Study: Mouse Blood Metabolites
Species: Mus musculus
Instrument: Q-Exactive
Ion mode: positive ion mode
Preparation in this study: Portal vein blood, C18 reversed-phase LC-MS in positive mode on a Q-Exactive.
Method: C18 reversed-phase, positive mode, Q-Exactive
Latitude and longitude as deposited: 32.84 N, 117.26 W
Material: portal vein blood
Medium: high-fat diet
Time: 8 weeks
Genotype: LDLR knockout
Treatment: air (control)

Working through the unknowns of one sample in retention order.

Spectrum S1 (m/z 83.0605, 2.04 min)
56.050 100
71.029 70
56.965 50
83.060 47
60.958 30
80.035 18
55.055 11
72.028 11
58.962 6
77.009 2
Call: The ion is C4H7N2+. This scan alone may not settle the call. Some main peaks are unassigned, so the spectrum may be mixed.

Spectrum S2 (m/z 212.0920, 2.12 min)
152.071 100 C8H10NO2+ loss of C2H4O2
180.065 37 C9H10NO3+ loss of CH4O
120.044 31 C7H6NO+ loss of C3H8O3
88.076 17 C4H10NO+
166.050 17 C8H8NO3+ loss of C2H6O
212.095 17
153.076 10
138.057 9
124.077 8
148.041 7
92.050 7 C6H6N+
93.070 5 C7H9+
67.055 4 C5H7+
121.102 4
Call: C10H14NO4+; most likely C10H13NO4 as [M+H]+. No structure assigned. This scan alone may not settle the call.

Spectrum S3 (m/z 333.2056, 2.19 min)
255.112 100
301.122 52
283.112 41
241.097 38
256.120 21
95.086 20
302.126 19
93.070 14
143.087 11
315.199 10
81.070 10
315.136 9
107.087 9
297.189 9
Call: Tentative composition C20H29O4+. This scan alone may not settle the call. Some main peaks are unassigned, so the spectrum may be mixed.
